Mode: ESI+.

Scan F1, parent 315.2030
Tall: 315.203 [C14H27N4O4+ (precursor)]	187.108 [C8H15N2O3+ (C6H12N2O lost)]	129.103 [C6H13N2O+ (C8H14N2O3 lost)]	70.066 [C4H8N+]
Medium: 244.166 [C11H22N3O3+ (C3H5NO lost)]	176.066	169.097	164.030	141.103 [C7H13N2O+ (C7H14N2O3 lost)]	84.082 [C5H10N+]
Result: Likely alanylprolyllysine, CC(N)C(=O)N1CCCC1C(=O)NC(CCCCN)C(=O)O or a close isomer (C14H26N4O4, [M+H]+). Class: Polypeptides. (p = 0.84). tR 39 s.
Possible structures for C14H26N4O4 [M+H]+ (probability): alanylprolyllysine, CC(N)C(=O)N1CCCC1C(=O)NC(CCCCN)C(=O)O, p=0.46 | something else, p=0.54

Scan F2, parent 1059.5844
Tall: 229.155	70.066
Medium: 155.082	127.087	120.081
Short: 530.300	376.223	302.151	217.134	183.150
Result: By mass alone: 155.082 C7H11N2O2+, 127.087 C6H11N2O+, 120.081 C8H10N+. No confident formula. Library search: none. tR 327 s.

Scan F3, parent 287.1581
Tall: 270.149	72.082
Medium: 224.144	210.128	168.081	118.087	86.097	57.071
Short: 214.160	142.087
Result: By mass alone: 118.087 C5H12NO2+, 86.097 C5H12N+. No confident formula. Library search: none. tR 400 s.

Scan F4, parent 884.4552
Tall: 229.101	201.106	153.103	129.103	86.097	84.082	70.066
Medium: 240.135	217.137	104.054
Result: By mass alone: 153.103 C8H13N2O+, 129.103 C6H13N2O+, 86.097 C5H12N+. Possible markers: 86.097 (leucine or isoleucine immonium). No confident formula. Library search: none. tR 298 s.

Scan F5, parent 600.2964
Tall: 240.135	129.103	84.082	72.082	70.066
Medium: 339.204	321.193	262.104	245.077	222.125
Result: By mass alone: 129.103 C6H13N2O+, 84.082 C5H10N+. Possible markers: 84.082 (lysine or pipecolate immonium). No confident formula. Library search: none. tR 68 s.

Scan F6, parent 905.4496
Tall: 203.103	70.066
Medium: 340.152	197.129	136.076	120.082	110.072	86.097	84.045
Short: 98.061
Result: By mass alone: 136.076 C8H10NO+, 120.082 C8H10N+, 110.072 C5H8N3+, 98.061 C5H8NO+, 86.097 C5H12N+, 84.045 C4H6NO+. Possible markers: 136.076 (tyrosine immonium). No confident formula. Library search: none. tR 316 s.

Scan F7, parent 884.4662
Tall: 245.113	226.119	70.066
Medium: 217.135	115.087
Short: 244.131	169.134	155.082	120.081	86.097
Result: By mass alone: 169.134 C9H17N2O+, 155.082 C7H11N2O2+, 120.081 C8H10N+, 115.087 C5H11N2O+. No confident formula. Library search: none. tR 322 s.

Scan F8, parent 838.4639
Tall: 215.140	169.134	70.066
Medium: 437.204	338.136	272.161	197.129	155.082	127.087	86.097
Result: By mass alone: 169.134 C9H17N2O+, 155.082 C7H11N2O2+, 127.087 C6H11N2O+, 86.097 C5H12N+. No confident formula. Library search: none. tR 366 s.

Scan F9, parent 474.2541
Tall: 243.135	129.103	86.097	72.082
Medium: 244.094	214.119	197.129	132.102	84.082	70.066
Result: By mass alone: 132.102 C6H14NO2+, 129.103 C6H13N2O+, 86.097 C5H12N+, 84.082 C5H10N+, 72.082 C4H10N+. Possible markers: 86.097 (leucine or isoleucine immonium), 84.082 (lysine or pipecolate immonium). No confident formula. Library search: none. tR 116 s.

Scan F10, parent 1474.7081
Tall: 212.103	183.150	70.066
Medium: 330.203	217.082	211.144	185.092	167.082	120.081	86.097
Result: By mass alone: 167.082 C8H11N2O2+, 120.081 C8H10N+, 86.097 C5H12N+. Possible markers: 120.081 (phenylalanine immonium), 86.097 (leucine or isoleucine immonium). No confident formula. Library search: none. tR 358 s.

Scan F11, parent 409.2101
Tall: 86.097 [C5H12N+]
Medium: 262.072 [C13H12NO5+ (C6H17N3O lost)]	228.135 [C10H18N3O3+ (C9H11NO3 lost)]	200.140 [C9H18N3O2+]	183.114 [C9H15N2O2+]	136.076 [C8H10NO+]	129.103 [C6H13N2O+]	120.081 [C8H10N+]	70.066 [C4H8N+]
Short: 211.108 [C10H15N2O3+ (C9H14N2O3 lost)]
Result: [M+H]+ of C19H28N4O6; a weak lead is Asn-Ile-Tyr, CCC(C)C(NC(=O)C(N)CC(N)=O)C(=O)NC(Cc1ccc(O)cc1)C(=O)O or something close to it. Class: Polypeptides. (p = 0.52). tR 148 s.
Possible structures for C19H28N4O6 [M+H]+ (probability): Asn-Ile-Tyr, CCC(C)C(NC(=O)C(N)CC(N)=O)C(=O)NC(Cc1ccc(O)cc1)C(=O)O, p=0.17 | Asn-Leu-Tyr, CC(C)CC(NC(=O)C(N)CC(N)=O)C(=O)NC(Cc1ccc(O)cc1)C(=O)O, p=0.04 | Ile-Asn-Tyr, CCC(C)C(N)C(=O)NC(CC(N)=O)C(=O)NC(Cc1ccc(O)cc1)C(=O)O, p=0.04 | something else, p=0.75

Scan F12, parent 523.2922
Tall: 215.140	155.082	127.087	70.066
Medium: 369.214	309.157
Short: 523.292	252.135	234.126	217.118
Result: By mass alone: 155.082 C7H11N2O2+, 127.087 C6H11N2O+. No confident formula. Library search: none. tR 140 s.

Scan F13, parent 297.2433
Tall: 279.232 [C18H31O2+ (H2O lost)]	139.112 [C9H15O+ (C9H18O2 lost)]	121.102 [C9H13+ (C9H20O3 lost)]	109.102 [C8H13+ (C10H20O3 lost)]	95.086 [C7H11+]	93.071 [C7H9+]	81.071 [C6H9+]	69.071 [C5H9+]	67.055 [C5H7+]
Medium: 107.086 [C8H11+ (C10H22O3 lost)]
Result: Likely the lipid FA 18:2;O (C18H32O3, [M+H]+). (p = 0.87). tR 682 s.

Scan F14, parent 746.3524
Tall: 217.134 [C13H17N2O+]	70.066 [C4H8N+]
Medium: 259.075 [C10H15N2O4S+]	244.166 [C11H22N3O3+]	226.156 [C11H20N3O2+]	195.077 [C9H11N2O3+]	167.082 [C8H11N2O2+]	147.113 [C6H15N2O2+]	129.103 [C6H13N2O+]	84.082 [C5H10N+]
Result: Tentative composition C35H52N7O9S+. (p = 0.76). tR 226 s.

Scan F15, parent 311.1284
Tall: 147.045 [C9H7O2+ (C10H12O2 lost)]	107.050 [C7H7O+]
Medium: 311.128 [C19H19O4+ (precursor)]	205.086 [C12H13O3+ (C7H6O lost)]
Short: 232.956	187.076	173.061	172.953	154.942	119.050
Result: [M+H]+ of C19H18O4; best candidate, uncertain: 5-hydroxy-1,7-bis(4-hydroxyphenyl)hepta-4,6-dien-3-one, O=C(C=C(O)C=Cc1ccc(O)cc1)CCc1ccc(O)cc1. Class: Diarylheptanoids. (p = 0.69). tR 597 s.
Possible structures for C19H18O4 [M+H]+ (probability): 5-hydroxy-1,7-bis(4-hydroxyphenyl)hepta-4,6-dien-3-one, O=C(C=C(O)C=Cc1ccc(O)cc1)CCc1ccc(O)cc1, p=0.69 | O=C1C=C(c2ccc(O)cc2)OC(CCc2ccc(O)cc2)C1, p=0.05 | something else, p=0.26

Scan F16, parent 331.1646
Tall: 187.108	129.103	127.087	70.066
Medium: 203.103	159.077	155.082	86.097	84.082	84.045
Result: By mass alone: 159.077 C6H11N2O3+, 155.082 C7H11N2O2+, 129.103 C6H13N2O+, 127.087 C6H11N2O+, 86.097 C5H12N+, 84.082 C5H10N+, 84.045 C4H6NO+. Possible markers: 84.082 (lysine or pipecolate immonium). No confident formula. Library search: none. tR 49 s.

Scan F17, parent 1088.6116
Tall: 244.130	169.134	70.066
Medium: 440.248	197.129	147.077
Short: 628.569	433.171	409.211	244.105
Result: By mass alone: 169.134 C9H17N2O+, 147.077 C5H11N2O3+. No confident formula. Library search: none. tR 382 s.

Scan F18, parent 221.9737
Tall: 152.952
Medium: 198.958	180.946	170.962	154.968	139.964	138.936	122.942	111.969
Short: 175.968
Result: Likely inorganic or metal-containing ion. (p = 0.80). tR 845 s.

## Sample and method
Species: Bifidobacterium longum
Instrument: Q Exactive
This injection: strain: ATCC 15697; treatment: chemical mixture added; method: C18 reverse phase, positive ESI, Q Exactive; extract: methanol-water 4:1; time: 18 h
Dataset: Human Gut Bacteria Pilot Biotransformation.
Keywords: biotransformation, hamburger
Accession: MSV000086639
